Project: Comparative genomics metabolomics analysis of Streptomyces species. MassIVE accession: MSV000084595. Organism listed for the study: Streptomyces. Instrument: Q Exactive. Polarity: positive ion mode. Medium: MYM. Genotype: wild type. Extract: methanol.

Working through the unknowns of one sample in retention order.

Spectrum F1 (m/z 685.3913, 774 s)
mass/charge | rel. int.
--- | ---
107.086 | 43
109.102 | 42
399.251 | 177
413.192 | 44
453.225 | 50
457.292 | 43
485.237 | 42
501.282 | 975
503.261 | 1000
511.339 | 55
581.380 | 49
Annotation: C37H58NaO10+; most likely C37H58O10 as [M+Na]+. No structure assigned. This scan alone may not settle the call.
Fragment ions: 107.086 = C8H11+ | 109.102 = C8H13+ | 399.251 = C23H36NaO4+ | 453.225 = C25H34NaO6+ | 457.292 = C26H42NaO5+ | 485.237 = C22H38NaO10+ | 501.282 = C27H42NaO7+ | 503.261 = C26H40NaO8+ | 511.339 = C30H48NaO5+

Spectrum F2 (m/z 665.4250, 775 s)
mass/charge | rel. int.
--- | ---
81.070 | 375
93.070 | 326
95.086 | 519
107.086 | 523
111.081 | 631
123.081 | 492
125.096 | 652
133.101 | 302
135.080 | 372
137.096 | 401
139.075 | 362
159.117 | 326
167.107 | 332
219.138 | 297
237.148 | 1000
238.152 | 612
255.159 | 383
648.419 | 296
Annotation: Best ion formula, uncertain: C37H61O10+.
Fragment ions: 81.070 = C6H9+ | 93.070 = C7H9+ | 95.086 = C7H11+ | 107.086 = C8H11+ | 111.081 = C7H11O+ | 123.081 = C8H11O+ | 125.096 = C8H13O+ | 133.101 = C10H13+ | 135.080 = C9H11O+ | 137.096 = C9H13O+ | 139.075 = C8H11O2+ | 159.117 = C12H15+ | 167.107 = C10H15O2+ | 219.138 = C14H19O2+ | 237.148 = C14H21O3+ | 255.159 = C14H23O4+

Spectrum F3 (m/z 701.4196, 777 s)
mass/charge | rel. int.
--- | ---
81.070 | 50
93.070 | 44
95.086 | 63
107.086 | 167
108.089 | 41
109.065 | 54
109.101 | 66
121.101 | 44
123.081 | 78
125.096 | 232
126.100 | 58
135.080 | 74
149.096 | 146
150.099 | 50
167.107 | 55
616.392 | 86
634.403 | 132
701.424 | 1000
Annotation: Small ions: 149.096 C10H13O+, 135.080 C9H11O+, 125.096 C8H13O+, 123.081 C8H11O+, 121.101 C9H13+, 109.101 C8H13+, 109.065 C7H9O+, 107.086 C8H11+, 95.086 C7H11+, 93.070 C7H9+, 81.070 C6H9+. Formula candidates: C47H57O5+, score 0.36.

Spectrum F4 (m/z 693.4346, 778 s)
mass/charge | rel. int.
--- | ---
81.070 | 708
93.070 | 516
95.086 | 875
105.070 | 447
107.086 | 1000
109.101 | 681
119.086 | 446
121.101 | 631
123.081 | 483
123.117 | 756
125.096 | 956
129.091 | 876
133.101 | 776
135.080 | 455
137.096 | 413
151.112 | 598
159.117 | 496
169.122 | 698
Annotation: Small ions: 159.117 C12H15+, 151.112 C10H15O+, 137.096 C9H13O+, 135.080 C9H11O+, 133.101 C10H13+, 129.091 C7H13O2+, 125.096 C8H13O+, 123.117 C9H15+, 123.081 C8H11O+, 121.101 C9H13+, 119.086 C9H11+, 109.101 C8H13+, 107.086 C8H11+, 105.070 C8H9+, 95.086 C7H11+, 93.070 C7H9+, 81.070 C6H9+. Formula candidates: C42H61O8+, score 0.28; C35H66O11P+, score 0.20.

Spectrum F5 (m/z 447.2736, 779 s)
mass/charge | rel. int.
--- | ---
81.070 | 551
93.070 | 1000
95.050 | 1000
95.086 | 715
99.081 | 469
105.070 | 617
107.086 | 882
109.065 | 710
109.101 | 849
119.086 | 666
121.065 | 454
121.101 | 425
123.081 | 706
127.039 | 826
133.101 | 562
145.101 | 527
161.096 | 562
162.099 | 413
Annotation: Best ion formula, uncertain: C26H39O6+.
Fragment ions: 81.070 = C6H9+ | 93.070 = C7H9+ | 95.050 = C6H7O+ | 95.086 = C7H11+ | 99.081 = C6H11O+ | 105.070 = C8H9+ | 107.086 = C8H11+ | 109.065 = C7H9O+ | 109.101 = C8H13+ | 119.086 = C9H11+ | 121.065 = C8H9O+ | 121.101 = C9H13+ | 123.081 = C8H11O+ | 127.039 = C6H7O3+ | 133.101 = C10H13+ | 145.101 = C11H13+ | 161.096 = C11H13O+

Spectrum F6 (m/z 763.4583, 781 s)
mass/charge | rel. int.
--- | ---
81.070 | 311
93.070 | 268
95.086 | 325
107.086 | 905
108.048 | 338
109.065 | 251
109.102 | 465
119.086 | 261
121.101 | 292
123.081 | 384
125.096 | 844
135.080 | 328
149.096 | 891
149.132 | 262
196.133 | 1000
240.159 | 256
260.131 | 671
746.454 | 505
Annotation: Small ions: 149.132 C11H17+, 149.096 C10H13O+, 135.080 C9H11O+, 125.096 C8H13O+, 123.081 C8H11O+, 121.101 C9H13+, 119.086 C9H11+, 109.102 C8H13+, 109.065 C7H9O+, 107.086 C8H11+, 95.086 C7H11+, 93.070 C7H9+, 81.070 C6H9+.

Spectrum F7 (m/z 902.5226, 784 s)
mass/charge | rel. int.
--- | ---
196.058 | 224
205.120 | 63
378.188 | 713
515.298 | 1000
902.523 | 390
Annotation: C47H77NNaO14+; most likely C47H77NO14 as [M+Na]+. No structure assigned.
Fragment ions: 196.058 = C7H11NNaO4+ | 205.120 = C11H18NaO2+ | 378.188 = C18H29NNaO6+ | 515.298 = C28H44NaO7+ | 902.523 = C47H77NNaO14+ precursor

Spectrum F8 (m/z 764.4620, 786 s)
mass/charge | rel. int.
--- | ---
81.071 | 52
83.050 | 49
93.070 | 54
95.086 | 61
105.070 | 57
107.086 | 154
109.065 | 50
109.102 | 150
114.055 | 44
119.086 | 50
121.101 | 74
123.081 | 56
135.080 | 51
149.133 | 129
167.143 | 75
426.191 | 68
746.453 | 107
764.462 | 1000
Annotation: Neutral losses: H2O to 746.453. Small ions: 167.143 C11H19O+, 149.133 C11H17+, 135.080 C9H11O+, 123.081 C8H11O+, 121.101 C9H13+, 119.086 C9H11+, 114.055 C5H8NO2+, 109.102 C8H13+, 109.065 C7H9O+, 107.086 C8H11+, 105.070 C8H9+, 95.086 C7H11+, 93.070 C7H9+, 83.050 C5H7O+, 81.071 C6H9+.

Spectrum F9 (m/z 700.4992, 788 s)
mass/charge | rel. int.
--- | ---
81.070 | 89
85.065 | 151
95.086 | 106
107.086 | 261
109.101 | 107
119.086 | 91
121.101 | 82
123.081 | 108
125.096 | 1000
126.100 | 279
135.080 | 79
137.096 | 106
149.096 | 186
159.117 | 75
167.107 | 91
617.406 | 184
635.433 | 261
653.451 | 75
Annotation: Formula candidates: C38H70NO10+, score 0.58. If C38H70NO10+: main product ions: 167.107 C10H15O2+, 159.117 C12H15+, 149.096 C10H13O+, 137.096 C9H13O+, 135.080 C9H11O+, 125.096 C8H13O+, 123.081 C8H11O+, 121.101 C9H13+, 119.086 C9H11+, 109.101 C8H13+, 107.086 C8H11+, 95.086 C7H11+, 85.065 C5H9O+, 81.070 C6H9+.

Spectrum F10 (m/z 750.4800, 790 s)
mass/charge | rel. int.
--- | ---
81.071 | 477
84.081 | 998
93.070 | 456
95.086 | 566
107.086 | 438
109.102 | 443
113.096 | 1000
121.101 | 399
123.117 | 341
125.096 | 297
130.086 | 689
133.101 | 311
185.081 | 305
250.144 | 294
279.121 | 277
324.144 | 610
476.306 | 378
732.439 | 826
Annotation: Small ions: 133.101 C10H13+, 130.086 C6H12NO2+, 125.096 C8H13O+, 123.117 C9H15+, 121.101 C9H13+, 113.096 C7H13O+, 109.102 C8H13+, 107.086 C8H11+, 95.086 C7H11+, 93.070 C7H9+, 84.081 C5H10N+, 81.071 C6H9+. Possible markers: 84.081 (lysine or pipecolate immonium).

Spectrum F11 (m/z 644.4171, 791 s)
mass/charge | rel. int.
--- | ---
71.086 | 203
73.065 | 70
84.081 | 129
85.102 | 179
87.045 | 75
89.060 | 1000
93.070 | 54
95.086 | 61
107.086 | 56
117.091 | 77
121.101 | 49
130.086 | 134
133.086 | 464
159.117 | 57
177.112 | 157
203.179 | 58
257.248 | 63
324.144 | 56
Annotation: Best ion formula, uncertain: C37H58NO8+. This scan alone may not settle the call.
Fragment ions: 71.086 = C5H11+ | 73.065 = C4H9O+ | 84.081 = C5H10N+ | 85.102 = C6H13+ | 87.045 = C4H7O2+ | 93.070 = C7H9+ | 95.086 = C7H11+ | 107.086 = C8H11+ | 117.091 = C6H13O2+ | 121.101 = C9H13+ | 130.086 = C6H12NO2+ | 159.117 = C12H15+ | 203.179 = C15H23+ | 257.248 = C16H33O2+ | 324.144 = C16H22NO6+

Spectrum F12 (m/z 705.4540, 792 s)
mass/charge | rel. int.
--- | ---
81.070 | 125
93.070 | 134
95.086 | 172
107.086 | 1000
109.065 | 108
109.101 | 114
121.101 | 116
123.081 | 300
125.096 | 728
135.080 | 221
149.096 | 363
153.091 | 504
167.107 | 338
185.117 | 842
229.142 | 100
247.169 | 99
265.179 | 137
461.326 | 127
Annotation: Best ion formula, uncertain: C40H65O10+.
Fragment ions: 81.070 = C6H9+ | 93.070 = C7H9+ | 95.086 = C7H11+ | 107.086 = C8H11+ | 109.065 = C7H9O+ | 109.101 = C8H13+ | 121.101 = C9H13+ | 123.081 = C8H11O+ | 125.096 = C8H13O+ | 135.080 = C9H11O+ | 149.096 = C10H13O+ | 153.091 = C9H13O2+ | 167.107 = C10H15O2+ | 185.117 = C10H17O3+ | 247.169 = C16H23O2+ | 265.179 = C16H25O3+ | 461.326 = C28H45O5+

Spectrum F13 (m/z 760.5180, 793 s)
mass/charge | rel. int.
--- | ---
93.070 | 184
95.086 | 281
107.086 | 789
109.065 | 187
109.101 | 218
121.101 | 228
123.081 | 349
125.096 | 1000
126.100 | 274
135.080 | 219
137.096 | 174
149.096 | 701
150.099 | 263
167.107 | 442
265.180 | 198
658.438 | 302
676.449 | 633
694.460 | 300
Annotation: Best ion formula, uncertain: C40H74NO12+.
Fragment ions: 93.070 = C7H9+ | 95.086 = C7H11+ | 107.086 = C8H11+ | 109.065 = C7H9O+ | 109.101 = C8H13+ | 121.101 = C9H13+ | 123.081 = C8H11O+ | 125.096 = C8H13O+ | 135.080 = C9H11O+ | 137.096 = C9H13O+ | 149.096 = C10H13O+ | 167.107 = C10H15O2+ | 265.180 = C16H25O3+

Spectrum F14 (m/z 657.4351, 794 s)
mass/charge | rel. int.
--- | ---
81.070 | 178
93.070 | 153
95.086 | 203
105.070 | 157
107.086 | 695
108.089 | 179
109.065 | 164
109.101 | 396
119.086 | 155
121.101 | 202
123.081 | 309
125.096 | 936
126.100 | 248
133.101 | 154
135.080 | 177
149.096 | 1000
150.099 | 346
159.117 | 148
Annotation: [M+H]+ of C39H60O8; a weak lead is C=CC=CCCC1OC2CCC3(C)OC4C(O)CC5(C)OC(CCC=C(C)C(C)=CC=O)C(C)CC5OC4CC3OC2CCC1(C)O or something close to it.
Fragment ions: 81.070 = C6H9+ | 93.070 = C7H9+ | 95.086 = C7H11+ | 105.070 = C8H9+ | 107.086 = C8H11+ | 109.065 = C7H9O+ | 109.101 = C8H13+ | 119.086 = C9H11+ | 121.101 = C9H13+ | 123.081 = C8H11O+ | 125.096 = C8H13O+ | 133.101 = C10H13+ | 135.080 = C9H11O+ | 149.096 = C10H13O+ | 159.117 = C12H15+
Possible structures for C39H60O8 [M+H]+ (probability): 0.17 C=CC=CCCC1OC2CCC3(C)OC4C(O)CC5(C)OC(CCC=C(C)C(C)=CC=O)C(C)CC5OC4CC3OC2CCC1(C)O | 0.10 C=CC=CCCC1CC(C)(O)CC2OC3CC4OC5CC(C)C(CCC=C(C)C(C)=CC=O)OC5(C)CC(O)C4OC3(C)CCC2O1 | 0.73 other

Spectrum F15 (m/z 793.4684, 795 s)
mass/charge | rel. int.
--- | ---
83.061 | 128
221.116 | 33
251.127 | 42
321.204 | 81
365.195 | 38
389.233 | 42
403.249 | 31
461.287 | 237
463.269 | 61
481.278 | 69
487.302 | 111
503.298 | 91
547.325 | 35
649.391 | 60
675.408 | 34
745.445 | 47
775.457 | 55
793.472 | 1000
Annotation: Small ions: 83.061 C4H7N2+.

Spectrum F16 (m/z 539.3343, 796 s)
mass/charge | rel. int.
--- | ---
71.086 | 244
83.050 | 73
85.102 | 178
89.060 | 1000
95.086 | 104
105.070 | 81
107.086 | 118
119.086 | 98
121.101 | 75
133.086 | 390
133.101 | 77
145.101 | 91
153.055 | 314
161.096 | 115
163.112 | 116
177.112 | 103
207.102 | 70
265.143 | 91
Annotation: Best ion formula, uncertain: C33H47O6+. This scan alone may not settle the call.
Fragment ions: 71.086 = C5H11+ | 83.050 = C5H7O+ | 85.102 = C6H13+ | 95.086 = C7H11+ | 105.070 = C8H9+ | 107.086 = C8H11+ | 119.086 = C9H11+ | 121.101 = C9H13+ | 133.101 = C10H13+ | 145.101 = C11H13+ | 153.055 = C8H9O3+ | 161.096 = C11H13O+ | 163.112 = C11H15O+ | 207.102 = C12H15O3+ | 265.143 = C15H21O4+

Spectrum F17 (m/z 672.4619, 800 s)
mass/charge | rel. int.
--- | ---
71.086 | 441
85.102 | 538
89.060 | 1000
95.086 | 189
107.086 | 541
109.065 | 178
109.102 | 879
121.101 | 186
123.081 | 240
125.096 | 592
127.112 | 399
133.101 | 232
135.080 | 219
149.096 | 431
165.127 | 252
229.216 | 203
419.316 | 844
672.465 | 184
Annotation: Small ions: 165.127 C11H17O+, 149.096 C10H13O+, 135.080 C9H11O+, 133.101 C10H13+, 127.112 C8H15O+, 125.096 C8H13O+, 123.081 C8H11O+, 121.101 C9H13+, 109.102 C8H13+, 109.065 C7H9O+, 107.086 C8H11+, 95.086 C7H11+, 89.060 C4H9O2+, 85.102 C6H13+. Possible markers: 89.060 (polyethylene glycol unit). Formula candidates: C35H66N3O7S+, score 0.11; C36H67NO8P+, score 0.10.

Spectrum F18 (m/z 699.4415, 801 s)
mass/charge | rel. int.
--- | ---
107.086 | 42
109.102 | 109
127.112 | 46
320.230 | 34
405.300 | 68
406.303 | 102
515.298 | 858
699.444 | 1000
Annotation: Small ions: 127.112 C8H15O+, 109.102 C8H13+.

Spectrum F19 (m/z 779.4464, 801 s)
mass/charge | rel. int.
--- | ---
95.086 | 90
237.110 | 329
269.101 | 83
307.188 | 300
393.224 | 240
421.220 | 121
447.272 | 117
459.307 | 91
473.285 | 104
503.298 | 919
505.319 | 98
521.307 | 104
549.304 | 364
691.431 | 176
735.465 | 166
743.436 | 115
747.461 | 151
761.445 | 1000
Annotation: Small ions: 95.086 C7H11+.

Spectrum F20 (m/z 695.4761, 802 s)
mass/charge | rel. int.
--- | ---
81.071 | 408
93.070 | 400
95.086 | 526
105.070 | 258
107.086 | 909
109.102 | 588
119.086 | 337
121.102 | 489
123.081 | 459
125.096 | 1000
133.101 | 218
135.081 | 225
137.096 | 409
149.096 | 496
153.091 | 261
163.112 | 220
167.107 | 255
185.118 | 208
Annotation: Best ion formula, uncertain: C39H67O10+.
Fragment ions: 81.071 = C6H9+ | 93.070 = C7H9+ | 95.086 = C7H11+ | 105.070 = C8H9+ | 107.086 = C8H11+ | 109.102 = C8H13+ | 119.086 = C9H11+ | 121.102 = C9H13+ | 123.081 = C8H11O+ | 125.096 = C8H13O+ | 133.101 = C10H13+ | 135.081 = C9H11O+ | 137.096 = C9H13O+ | 149.096 = C10H13O+ | 153.091 = C9H13O2+ | 163.112 = C11H15O+ | 167.107 = C10H15O2+ | 185.118 = C10H17O3+
Possible structures for C39H66O10 [M+H]+ (probability): 0.04 CC1CC(C)C(O)(CO)OC1C1CC(C)C(C2(C)CCC(C3(C)CC(C)C4(OC(CC5CCC(C)C(C(C)C(=O)O)O5)CCC4C)O3)O2)O1 | 0.04 COC1CC(CC2CCC(C)C(C(C)C(=O)O)O2)OC2(OC(C)(C3CCC(C)(C4OC(C5OC(O)C(C)CC5C)CC4C)O3)CC2C)C1C | 0.04 CC(=CC(C)C(=O)O)CCC(O)CC1CC(O)C(C)C2(O1)OC(C)(C1CCC(C)(C3OC(C4OC(CO)C(C)CC4C)CC3C)O1)CC2C | 0.88 other

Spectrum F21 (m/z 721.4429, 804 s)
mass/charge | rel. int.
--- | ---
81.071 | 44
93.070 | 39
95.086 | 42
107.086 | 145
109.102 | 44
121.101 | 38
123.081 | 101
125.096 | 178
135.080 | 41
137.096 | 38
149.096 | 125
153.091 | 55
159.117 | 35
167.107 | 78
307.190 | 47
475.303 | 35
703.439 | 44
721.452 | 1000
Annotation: Small ions: 159.117 C12H15+, 149.096 C10H13O+, 137.096 C9H13O+, 135.080 C9H11O+, 125.096 C8H13O+, 123.081 C8H11O+, 121.101 C9H13+, 109.102 C8H13+, 107.086 C8H11+, 95.086 C7H11+, 93.070 C7H9+, 81.071 C6H9+.

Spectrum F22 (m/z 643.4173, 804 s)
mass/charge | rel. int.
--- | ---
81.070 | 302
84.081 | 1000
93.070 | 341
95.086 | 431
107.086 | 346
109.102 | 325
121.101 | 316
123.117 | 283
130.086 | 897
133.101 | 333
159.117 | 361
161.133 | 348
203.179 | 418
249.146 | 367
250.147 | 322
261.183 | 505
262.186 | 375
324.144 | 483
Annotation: Small ions: 161.133 C12H17+, 159.117 C12H15+, 133.101 C10H13+, 130.086 C6H12NO2+, 123.117 C9H15+, 121.101 C9H13+, 109.102 C8H13+, 107.086 C8H11+, 95.086 C7H11+, 93.070 C7H9+, 84.081 C5H10N+, 81.070 C6H9+. Possible markers: 84.081 (lysine or pipecolate immonium).

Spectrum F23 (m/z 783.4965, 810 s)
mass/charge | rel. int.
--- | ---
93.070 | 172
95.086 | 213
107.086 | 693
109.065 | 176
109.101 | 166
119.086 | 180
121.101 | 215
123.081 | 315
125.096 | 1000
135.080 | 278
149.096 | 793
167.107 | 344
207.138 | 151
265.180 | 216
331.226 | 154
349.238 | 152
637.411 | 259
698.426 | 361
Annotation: Small ions: 149.096 C10H13O+, 135.080 C9H11O+, 125.096 C8H13O+, 123.081 C8H11O+, 121.101 C9H13+, 119.086 C9H11+, 109.101 C8H13+, 109.065 C7H9O+, 107.086 C8H11+, 95.086 C7H11+, 93.070 C7H9+.

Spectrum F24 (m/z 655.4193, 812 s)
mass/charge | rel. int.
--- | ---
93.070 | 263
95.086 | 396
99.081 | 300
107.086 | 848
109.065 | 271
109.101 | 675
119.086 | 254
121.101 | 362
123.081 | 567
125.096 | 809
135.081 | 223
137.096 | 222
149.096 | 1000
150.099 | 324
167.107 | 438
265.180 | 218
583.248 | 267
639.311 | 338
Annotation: C37H60NaO8+; most likely C37H60O8 as [M+Na]+. No structure assigned. This scan alone may not settle the call.
Fragment ions: 93.070 = C7H9+ | 95.086 = C7H11+ | 99.081 = C6H11O+ | 107.086 = C8H11+ | 109.065 = C7H9O+ | 109.101 = C8H13+ | 119.086 = C9H11+ | 121.101 = C9H13+ | 123.081 = C8H11O+ | 125.096 = C8H13O+ | 135.081 = C9H11O+ | 137.096 = C9H13O+ | 149.096 = C10H13O+ | 167.107 = C10H15O2+ | 265.180 = C16H25O3+

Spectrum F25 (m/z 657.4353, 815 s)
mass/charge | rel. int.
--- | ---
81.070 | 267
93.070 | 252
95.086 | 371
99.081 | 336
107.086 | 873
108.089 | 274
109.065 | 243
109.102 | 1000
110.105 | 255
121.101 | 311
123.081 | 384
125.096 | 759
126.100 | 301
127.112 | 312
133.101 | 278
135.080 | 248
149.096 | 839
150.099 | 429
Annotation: [M+H]+ of C39H60O8; a weak lead is C=CC=CCCC1OC2CCC3(C)OC4C(O)CC5(C)OC(CCC=C(C)C(C)=CC=O)C(C)CC5OC4CC3OC2CCC1(C)O or something close to it.
Fragment ions: 81.070 = C6H9+ | 93.070 = C7H9+ | 95.086 = C7H11+ | 99.081 = C6H11O+ | 107.086 = C8H11+ | 109.065 = C7H9O+ | 109.102 = C8H13+ | 121.101 = C9H13+ | 123.081 = C8H11O+ | 125.096 = C8H13O+ | 127.112 = C8H15O+ | 133.101 = C10H13+ | 135.080 = C9H11O+ | 149.096 = C10H13O+
Possible structures for C39H60O8 [M+H]+ (probability): 0.17 C=CC=CCCC1OC2CCC3(C)OC4C(O)CC5(C)OC(CCC=C(C)C(C)=CC=O)C(C)CC5OC4CC3OC2CCC1(C)O | 0.10 C=CC=CCCC1CC(C)(O)CC2OC3CC4OC5CC(C)C(CCC=C(C)C(C)=CC=O)OC5(C)CC(O)C4OC3(C)CCC2O1 | 0.73 other
